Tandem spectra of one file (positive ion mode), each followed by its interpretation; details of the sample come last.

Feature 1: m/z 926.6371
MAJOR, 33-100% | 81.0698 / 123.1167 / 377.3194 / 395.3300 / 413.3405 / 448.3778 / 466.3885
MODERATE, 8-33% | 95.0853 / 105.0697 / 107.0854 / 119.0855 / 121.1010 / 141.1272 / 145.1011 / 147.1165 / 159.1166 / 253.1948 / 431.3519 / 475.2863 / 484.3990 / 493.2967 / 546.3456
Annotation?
Small ions: 147.1165 C11H15+, 123.1167 C9H15+, 119.0855 C9H11+, 107.0854 C8H11+, 105.0697 C8H9+, 95.0853 C7H11+, 81.0698 C6H9+. It comes off at 6.9 min.

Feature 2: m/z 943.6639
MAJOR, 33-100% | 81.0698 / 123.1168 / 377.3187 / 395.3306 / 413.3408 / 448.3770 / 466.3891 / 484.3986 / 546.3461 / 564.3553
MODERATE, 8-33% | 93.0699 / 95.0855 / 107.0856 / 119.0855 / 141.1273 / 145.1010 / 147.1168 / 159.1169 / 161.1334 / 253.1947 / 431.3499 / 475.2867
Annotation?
Small ions: 147.1168 C11H15+, 141.1273 C9H17O+, 123.1168 C9H15+, 119.0855 C9H11+, 107.0856 C8H11+, 95.0855 C7H11+, 93.0699 C7H9+, 81.0698 C6H9+. It comes off at 6.9 min.

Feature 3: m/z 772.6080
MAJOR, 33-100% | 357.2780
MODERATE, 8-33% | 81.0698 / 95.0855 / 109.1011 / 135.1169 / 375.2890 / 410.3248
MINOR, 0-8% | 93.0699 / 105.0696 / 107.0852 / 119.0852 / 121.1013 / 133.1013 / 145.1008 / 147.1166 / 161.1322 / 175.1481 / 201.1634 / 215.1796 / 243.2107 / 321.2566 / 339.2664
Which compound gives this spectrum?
Small ions: 135.1169 C10H15+, 109.1011 C8H13+, 107.0852 C8H11+, 105.0696 C8H9+, 95.0855 C7H11+, 93.0699 C7H9+, 81.0698 C6H9+. It comes off at 6.9 min.

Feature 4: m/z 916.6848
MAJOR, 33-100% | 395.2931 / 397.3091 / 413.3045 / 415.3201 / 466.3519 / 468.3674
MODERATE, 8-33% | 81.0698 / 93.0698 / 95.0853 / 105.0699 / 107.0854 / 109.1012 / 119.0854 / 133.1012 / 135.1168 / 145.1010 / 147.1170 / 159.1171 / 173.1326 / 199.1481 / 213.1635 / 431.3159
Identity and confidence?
Small ions: 173.1326 C13H17+, 147.1170 C11H15+, 135.1168 C10H15+, 119.0854 C9H11+, 109.1012 C8H13+, 107.0854 C8H11+, 105.0699 C8H9+, 95.0853 C7H11+, 93.0698 C7H9+, 81.0698 C6H9+. It comes off at 7.0 min.

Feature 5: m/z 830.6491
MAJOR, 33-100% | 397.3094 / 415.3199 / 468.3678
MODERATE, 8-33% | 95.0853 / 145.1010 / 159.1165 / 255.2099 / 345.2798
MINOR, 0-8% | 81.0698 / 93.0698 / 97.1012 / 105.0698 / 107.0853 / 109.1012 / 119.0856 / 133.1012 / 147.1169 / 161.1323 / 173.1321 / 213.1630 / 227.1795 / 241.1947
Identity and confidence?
Small ions: 161.1323 C12H17+, 147.1169 C11H15+, 119.0856 C9H11+, 109.1012 C8H13+, 107.0853 C8H11+, 105.0698 C8H9+, 97.1012 C7H13+, 95.0853 C7H11+, 81.0698 C6H9+. It comes off at 7.0 min.

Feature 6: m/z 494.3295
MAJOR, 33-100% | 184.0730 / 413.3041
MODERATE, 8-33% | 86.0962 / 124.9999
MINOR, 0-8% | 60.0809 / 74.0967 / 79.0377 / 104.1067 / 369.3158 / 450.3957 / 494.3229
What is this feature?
Candidate ion formulas, none certain: C28H48NO4S+ (79% of fragment height). The first would be C28H47NO4S as [M+H]+. Assuming C28H48NO4S+: assigned ions: 413.3041 C27H41O3+, 369.3158 C26H41O+, 104.1067 C5H14NO+, 86.0962 C5H12N+, 74.0967 C4H12N+. It comes off at 7.1 min.

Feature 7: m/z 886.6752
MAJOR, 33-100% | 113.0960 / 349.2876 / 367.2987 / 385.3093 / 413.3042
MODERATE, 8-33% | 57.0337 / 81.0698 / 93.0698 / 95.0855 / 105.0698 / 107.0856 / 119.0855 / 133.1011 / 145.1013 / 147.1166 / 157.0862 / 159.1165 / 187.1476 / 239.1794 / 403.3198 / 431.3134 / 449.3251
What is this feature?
Small ions: 157.0862 C8H13O3+, 147.1166 C11H15+, 119.0855 C9H11+, 113.0960 C7H13O+, 107.0856 C8H11+, 105.0698 C8H9+, 95.0855 C7H11+, 93.0698 C7H9+, 81.0698 C6H9+, 57.0337 C3H5O+. It comes off at 7.1 min.

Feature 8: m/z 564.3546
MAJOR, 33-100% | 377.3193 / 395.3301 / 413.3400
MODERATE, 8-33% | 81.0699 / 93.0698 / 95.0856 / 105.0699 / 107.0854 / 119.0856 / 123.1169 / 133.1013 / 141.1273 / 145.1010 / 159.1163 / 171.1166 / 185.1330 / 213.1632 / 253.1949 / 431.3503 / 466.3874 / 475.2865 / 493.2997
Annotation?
C28H54NO8S+; most likely C28H50O8S as [M+NH4]+. No structure assigned. Likely class: Steroids and steroid derivatives. It comes off at 7.6 min.
Chance of each structure for C28H50O8S [M+NH4]+: CC(CCC(C)(O)C(C)(C)OS(=O)(=O)O)C1CCC2C3C(O)CC4CC(O)CCC4(C)C3CC(O)C12C (in silico): 0.13; something else: 0.87
Annotated peaks: 81.0699 C6H9+; 93.0698 C7H9+; 95.0856 C7H11+; 105.0699 C8H9+; 107.0854 C8H11+; 119.0856 C9H11+; 123.1169 C9H15+; 141.1273 C9H17O+; 171.1166 C13H15+; 185.1330 C14H17+; 213.1632 C16H21+; 253.1949 C19H25+; 466.3874 C28H52NO4+ (H2O4S lost); 475.2865 C28H43O4S+ (H11NO4 lost); 493.2997 C28H45O5S+ (H9NO3 lost)

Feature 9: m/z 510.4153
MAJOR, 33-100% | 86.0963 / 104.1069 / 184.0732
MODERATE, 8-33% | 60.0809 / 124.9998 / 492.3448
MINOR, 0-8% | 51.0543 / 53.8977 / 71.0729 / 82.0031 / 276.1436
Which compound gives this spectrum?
Small ions: 104.1069 C5H14NO+, 86.0963 C5H12N+, 60.0809 C3H10N+. Possible markers: 104.1069 (choline). It comes off at 7.8 min.

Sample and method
Source: Mus musculus
Instrument: Q Exactive
This injection: genotype: Baat knockout; extract: 70% methanol; material: gallbladder
Dataset: BAAT knockout mouse metabolome
Keywords: Mouse, bile acid, BAAT
Accession: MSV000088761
